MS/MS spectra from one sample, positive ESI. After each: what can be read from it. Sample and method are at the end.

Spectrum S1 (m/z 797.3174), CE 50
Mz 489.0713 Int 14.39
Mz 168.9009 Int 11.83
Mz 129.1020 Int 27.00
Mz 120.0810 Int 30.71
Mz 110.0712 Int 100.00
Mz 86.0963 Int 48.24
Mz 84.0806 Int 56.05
By mass alone: 129.1020 C6H13N2O+, 120.0810 C8H10N+, 110.0712 C5H8N3+, 86.0963 C5H12N+, 84.0806 C5H10N+. RT = 12.4 min

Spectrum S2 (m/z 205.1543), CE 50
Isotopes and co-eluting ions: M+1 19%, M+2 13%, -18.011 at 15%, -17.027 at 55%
Mz 178.1135 Int 57.91
Mz 128.0707 Int 100.00 [C6H10NO2+ loss of C3H11NO]
Mz 103.9834 Int 67.53
Mz 100.0762 Int 98.19 [C5H10NO+]
Mz 55.9374 Int 66.70
Ion formula probably C9H21N2O3+. Confidence 0.82. RT = 12.4 min.
Ranked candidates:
  CCCNCCNC(C(=O)O)C(C)O as [M+H]+ (in silico) (7%)
  3-Hydroxy-N6,N6,N6-trimethyl-lysine, C[N+](C)(C)CCCC(O)C(N)C(=O)O as [M]+ (3%)
  other (90%)

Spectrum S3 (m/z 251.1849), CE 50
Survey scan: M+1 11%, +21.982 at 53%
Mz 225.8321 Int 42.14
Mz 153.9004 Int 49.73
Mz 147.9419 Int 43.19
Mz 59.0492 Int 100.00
Ion formula probably C12H27O5+. Much of the strong signal is not assigned to this ion. RT = 12.4 min

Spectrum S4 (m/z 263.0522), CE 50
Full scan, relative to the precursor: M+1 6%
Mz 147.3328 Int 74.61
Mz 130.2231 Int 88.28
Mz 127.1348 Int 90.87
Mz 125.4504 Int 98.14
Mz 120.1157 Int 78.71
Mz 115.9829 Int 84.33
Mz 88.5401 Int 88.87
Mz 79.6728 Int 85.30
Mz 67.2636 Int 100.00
Ion formula probably C6H16O9P+. This scan alone may not settle the call. Much of the strong signal is not assigned to this ion. RT = 12.4 min

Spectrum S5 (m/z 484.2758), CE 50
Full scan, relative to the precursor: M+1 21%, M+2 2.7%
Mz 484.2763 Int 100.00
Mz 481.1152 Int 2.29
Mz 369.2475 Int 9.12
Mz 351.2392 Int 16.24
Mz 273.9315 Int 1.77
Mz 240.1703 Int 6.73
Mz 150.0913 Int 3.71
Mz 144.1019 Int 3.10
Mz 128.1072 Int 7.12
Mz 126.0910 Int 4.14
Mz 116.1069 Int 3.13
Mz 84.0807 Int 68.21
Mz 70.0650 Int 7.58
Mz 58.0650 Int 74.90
By mass alone: 128.1072 C7H14NO+, 126.0910 C7H12NO+, 84.0807 C5H10N+, 70.0650 C4H8N+, 58.0650 C3H8N+. RT = 12.4 min

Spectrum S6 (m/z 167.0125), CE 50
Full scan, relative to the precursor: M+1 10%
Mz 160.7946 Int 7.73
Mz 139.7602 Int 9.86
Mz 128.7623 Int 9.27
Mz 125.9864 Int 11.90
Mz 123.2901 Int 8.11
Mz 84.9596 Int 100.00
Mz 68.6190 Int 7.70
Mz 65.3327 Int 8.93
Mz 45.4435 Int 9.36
Reads as inorganic or metal-containing ion. This scan alone may not settle the call. Confidence 0.78. RT = 12.4 min

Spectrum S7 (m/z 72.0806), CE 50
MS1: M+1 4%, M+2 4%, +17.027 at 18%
Mz 72.0807 Int 100.00 [C4H10N+ precursor]
Mz 55.0542 Int 36.47 [C4H7+ loss of NH3]
Mz 44.5437 Int 6.99
Mz 43.7504 Int 6.55
The ion is C4H10N+. This scan alone may not settle the call. Confidence 0.98. RT = 12.4 min

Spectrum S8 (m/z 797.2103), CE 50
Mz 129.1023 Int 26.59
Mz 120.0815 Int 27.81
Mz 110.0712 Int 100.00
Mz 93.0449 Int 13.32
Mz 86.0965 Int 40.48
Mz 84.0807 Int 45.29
By mass alone: 129.1023 C6H13N2O+, 110.0712 C5H8N3+, 93.0449 C5H5N2+, 86.0965 C5H12N+, 84.0807 C5H10N+. The spectrum may be mixed. RT = 12.4 min

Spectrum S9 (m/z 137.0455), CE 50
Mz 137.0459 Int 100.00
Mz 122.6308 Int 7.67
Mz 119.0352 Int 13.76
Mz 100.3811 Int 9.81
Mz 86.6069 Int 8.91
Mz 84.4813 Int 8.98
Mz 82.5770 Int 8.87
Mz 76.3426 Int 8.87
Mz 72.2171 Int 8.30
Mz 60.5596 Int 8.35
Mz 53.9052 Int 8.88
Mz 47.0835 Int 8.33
The ion is C5H5N4O+. This scan alone may not settle the call. RT = 12.4 min

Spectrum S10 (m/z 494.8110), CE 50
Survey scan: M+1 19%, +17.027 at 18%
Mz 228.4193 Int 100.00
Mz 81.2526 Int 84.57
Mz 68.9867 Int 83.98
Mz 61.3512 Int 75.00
Reads as inorganic or metal-containing ion. This scan alone may not settle the call. Confidence 0.78. RT = 12.4 min

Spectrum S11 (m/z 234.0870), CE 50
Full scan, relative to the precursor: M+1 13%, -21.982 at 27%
Mz 154.1366 Int 44.14
Mz 128.3423 Int 44.92
Mz 123.0558 Int 100.00 [C6H7N2O+]
Ion formula probably C11H12N3O3+. This scan alone may not settle the call. Confidence 0.70. RT = 12.4 min

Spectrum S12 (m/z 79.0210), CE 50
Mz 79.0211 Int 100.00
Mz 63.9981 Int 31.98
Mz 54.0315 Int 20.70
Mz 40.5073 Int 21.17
The ion is C2H7OS+. This scan alone may not settle the call. RT = 12.4 min

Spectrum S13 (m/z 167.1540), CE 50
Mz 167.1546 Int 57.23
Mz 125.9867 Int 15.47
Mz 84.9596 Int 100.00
Reads as inorganic or metal-containing ion. This scan alone may not settle the call. Confidence 0.78. The spectrum may be mixed. RT = 12.4 min

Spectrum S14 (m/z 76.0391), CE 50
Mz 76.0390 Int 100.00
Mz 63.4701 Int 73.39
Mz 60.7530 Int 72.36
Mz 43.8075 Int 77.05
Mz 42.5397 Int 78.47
Ion formula probably C2H6NO2+. May be an in-source fragment. Much of the strong signal is not assigned to this ion. RT = 12.4 min

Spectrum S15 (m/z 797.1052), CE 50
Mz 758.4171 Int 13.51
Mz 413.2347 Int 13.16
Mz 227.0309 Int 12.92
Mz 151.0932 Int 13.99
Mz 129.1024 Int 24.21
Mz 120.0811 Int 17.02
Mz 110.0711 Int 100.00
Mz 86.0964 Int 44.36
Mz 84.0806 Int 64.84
By mass alone: 129.1024 C6H13N2O+, 110.0711 C5H8N3+, 86.0964 C5H12N+, 84.0806 C5H10N+. The spectrum may be mixed. RT = 12.4 min

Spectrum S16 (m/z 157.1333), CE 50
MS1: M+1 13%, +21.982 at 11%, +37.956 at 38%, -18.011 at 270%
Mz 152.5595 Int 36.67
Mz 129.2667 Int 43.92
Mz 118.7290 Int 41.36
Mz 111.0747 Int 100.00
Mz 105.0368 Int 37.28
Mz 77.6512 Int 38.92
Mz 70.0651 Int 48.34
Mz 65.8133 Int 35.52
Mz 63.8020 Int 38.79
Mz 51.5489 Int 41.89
Ion formula probably C8H17N2O+. Much of the strong signal is not assigned to this ion. RT = 12.4 min

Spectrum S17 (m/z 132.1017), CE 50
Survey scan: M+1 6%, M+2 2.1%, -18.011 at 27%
Mz 88.0758 Int 4.58 [C4H10NO+ loss of C2H4O]
Mz 86.0963 Int 100.00 [C5H12N+ loss of CH2O2]
Mz 70.0645 Int 5.11 [C4H8N+ loss of C2H6O2]
Mz 69.0699 Int 9.13 [C5H9+ loss of CH5NO2]
Mz 46.9246 Int 4.46
Mz 44.0495 Int 11.99 [C2H6N+ loss of C4H8O2]
Likely Leucine, CC(C)CC(N)C(=O)O or a close isomer (C6H13NO2, [M+H]+). Class: Carboxylic acids and derivatives. Confidence 0.81. RT = 12.4 min.
Ranked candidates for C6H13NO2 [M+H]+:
  Leucine, CC(C)CC(N)C(=O)O (81%)
  other (19%)

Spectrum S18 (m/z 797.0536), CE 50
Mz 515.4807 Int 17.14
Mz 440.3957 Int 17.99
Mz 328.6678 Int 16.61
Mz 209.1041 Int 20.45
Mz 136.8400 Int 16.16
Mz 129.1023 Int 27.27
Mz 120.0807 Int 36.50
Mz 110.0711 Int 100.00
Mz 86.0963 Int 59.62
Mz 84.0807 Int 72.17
By mass alone: 129.1023 C6H13N2O+, 120.0807 C8H10N+, 110.0711 C5H8N3+, 86.0963 C5H12N+, 84.0807 C5H10N+. The spectrum may be mixed. RT = 12.4 min

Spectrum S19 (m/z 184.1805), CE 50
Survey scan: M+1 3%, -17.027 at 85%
Mz 113.1072 Int 100.00 [C6H13N2+ loss of C4H9N]
Mz 79.7138 Int 44.53
Mz 72.0809 Int 84.57 [C4H10N+]
Mz 53.7574 Int 52.20
Mz 48.3078 Int 43.90
The ion is C10H22N3+. Confidence 1.00. RT = 12.4 min

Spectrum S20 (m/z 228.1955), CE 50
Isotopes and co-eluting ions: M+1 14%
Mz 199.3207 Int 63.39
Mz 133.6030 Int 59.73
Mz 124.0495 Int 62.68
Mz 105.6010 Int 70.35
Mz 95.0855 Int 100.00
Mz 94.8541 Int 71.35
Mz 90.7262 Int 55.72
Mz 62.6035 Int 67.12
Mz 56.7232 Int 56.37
The ion is C13H26NO2+. This scan alone may not settle the call. Much of the strong signal is not assigned to this ion. RT = 12.4 min

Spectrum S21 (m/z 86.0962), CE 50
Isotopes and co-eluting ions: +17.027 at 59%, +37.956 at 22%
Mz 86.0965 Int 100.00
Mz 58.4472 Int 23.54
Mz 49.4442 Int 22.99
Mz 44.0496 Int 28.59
The ion is C5H12N+. This scan alone may not settle the call. RT = 12.4 min

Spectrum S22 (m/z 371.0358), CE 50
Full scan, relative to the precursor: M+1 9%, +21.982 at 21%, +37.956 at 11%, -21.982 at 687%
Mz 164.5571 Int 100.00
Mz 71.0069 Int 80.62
The ion is C10H13N4NaO8P+. This scan alone may not settle the call. Much of the strong signal is not assigned to this ion. RT = 12.4 min

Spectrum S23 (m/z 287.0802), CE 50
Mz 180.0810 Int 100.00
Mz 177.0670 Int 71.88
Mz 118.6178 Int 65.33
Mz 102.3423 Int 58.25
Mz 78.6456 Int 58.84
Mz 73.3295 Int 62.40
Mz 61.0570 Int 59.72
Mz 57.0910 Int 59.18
Ion formula probably C9H21O6P2+. This scan alone may not settle the call. Much of the strong signal is not assigned to this ion. RT = 12.4 min

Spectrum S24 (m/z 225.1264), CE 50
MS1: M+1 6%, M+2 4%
Mz 225.1272 Int 31.79 [C8H21N2O3S+ precursor]
Mz 168.0687 Int 47.39 [C5H14NO3S+ loss of C3H7N]
Mz 85.4074 Int 11.13
Mz 58.6695 Int 13.95
Mz 58.0651 Int 100.00 [C3H8N+]
The ion is C8H21N2O3S+. Confidence 0.99. RT = 12.4 min.
Ranked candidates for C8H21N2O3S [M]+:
  3-aminopropyl-dimethyl-(3-sulfopropyl)azanium, C[N+](C)(CCCN)CCCS(=O)(=O)O (30%)
  other (70%)

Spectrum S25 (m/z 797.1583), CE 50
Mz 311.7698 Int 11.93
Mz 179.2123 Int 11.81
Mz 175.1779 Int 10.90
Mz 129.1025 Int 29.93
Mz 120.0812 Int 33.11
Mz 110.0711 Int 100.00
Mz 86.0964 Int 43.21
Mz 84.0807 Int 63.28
By mass alone: 129.1025 C6H13N2O+, 110.0711 C5H8N3+, 86.0964 C5H12N+, 84.0807 C5H10N+. The spectrum may be mixed. RT = 12.4 min

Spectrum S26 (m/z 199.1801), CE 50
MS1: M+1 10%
Mz 118.1143 Int 28.27
Mz 100.0756 Int 29.88 [C5H10NO+ loss of C6H13N]
Mz 74.0964 Int 100.00 [C4H12N+]
Ion C11H23N2O+, likely [M+H]+ of C11H22N2O; structure open. Class: Organic carbonic acids and derivatives. Confidence 0.91. RT = 12.4 min.
Ranked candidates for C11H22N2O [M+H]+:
  3-cyclohexyl-1,1-diethylurea, CCN(CC)C(=O)NC1CCCCC1 (37%)
  other (63%)

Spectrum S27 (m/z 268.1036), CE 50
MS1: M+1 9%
Mz 136.0618 Int 100.00 [C5H6N5+]
Mz 75.0648 Int 12.15
Mz 66.1304 Int 12.87
Mz 64.9208 Int 11.30
Mz 52.7346 Int 12.73
The ion is C10H14N5O4+. Confidence 0.93. RT = 12.4 min.
Ranked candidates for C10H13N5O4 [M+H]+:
  2-(hydroxymethyl)-5-(2-imino-1H-purin-9-yl)oxolane-3,4-diol, N=c1nc2c(c[nH]1)ncn2C1OC(CO)C(O)C1O (21%)
  Adenosine, Nc1ncnc2c1ncn2C1OC(CO)C(O)C1O (5%)
  2-(6-aminopurin-9-yl)oxane-3,4,5-triol, Nc1ncnc2c1ncn2C1OCC(O)C(O)C1O (5%)
  other (69%)

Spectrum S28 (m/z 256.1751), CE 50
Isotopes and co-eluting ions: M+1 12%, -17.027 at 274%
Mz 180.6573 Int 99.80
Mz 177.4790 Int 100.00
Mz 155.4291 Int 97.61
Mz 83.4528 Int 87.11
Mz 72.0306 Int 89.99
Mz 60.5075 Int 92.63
Ion formula probably C10H26NO6+. Another ion of the same compound would help confirm this. Much of the strong signal is not assigned to this ion. RT = 12.4 min

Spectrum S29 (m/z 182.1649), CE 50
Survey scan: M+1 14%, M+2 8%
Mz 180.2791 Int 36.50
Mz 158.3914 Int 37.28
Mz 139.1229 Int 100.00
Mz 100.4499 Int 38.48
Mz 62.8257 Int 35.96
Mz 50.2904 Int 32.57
The ion is C10H20N3+. This scan alone may not settle the call. Much of the strong signal is not assigned to this ion. RT = 12.4 min

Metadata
MS platform: Thermo Orbitrap Exploris 240
This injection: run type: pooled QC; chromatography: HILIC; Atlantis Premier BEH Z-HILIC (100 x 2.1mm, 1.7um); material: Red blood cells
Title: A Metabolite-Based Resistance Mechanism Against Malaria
